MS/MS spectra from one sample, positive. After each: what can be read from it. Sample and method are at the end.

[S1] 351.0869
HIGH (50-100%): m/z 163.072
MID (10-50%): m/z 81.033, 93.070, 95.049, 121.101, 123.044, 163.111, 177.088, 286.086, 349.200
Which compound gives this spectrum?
Tentative composition C20H15O6+. This scan alone may not settle the call. Retention 3.0 min.

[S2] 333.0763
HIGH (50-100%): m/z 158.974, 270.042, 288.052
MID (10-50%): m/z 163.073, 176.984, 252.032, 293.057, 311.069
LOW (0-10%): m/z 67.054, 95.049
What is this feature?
Tentative composition C20H13O5+. The call may need more than this one scan. Some main peaks are unassigned, so the spectrum may be mixed. Retention 3.0 min.

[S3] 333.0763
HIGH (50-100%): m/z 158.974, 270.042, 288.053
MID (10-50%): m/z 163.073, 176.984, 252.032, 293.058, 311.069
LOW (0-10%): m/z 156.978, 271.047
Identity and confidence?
Tentative composition C20H13O5+. The call may need more than this one scan. Some main peaks are unassigned, so the spectrum may be mixed. Retention 3.0 min.

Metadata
Mass spectrometer: Q Exactive
Material: altertoxin II
Run type: standard
Extract: ethyl acetate
Method: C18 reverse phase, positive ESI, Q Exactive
Dataset: Chemical and Genetic Fungal Diversity
Accession: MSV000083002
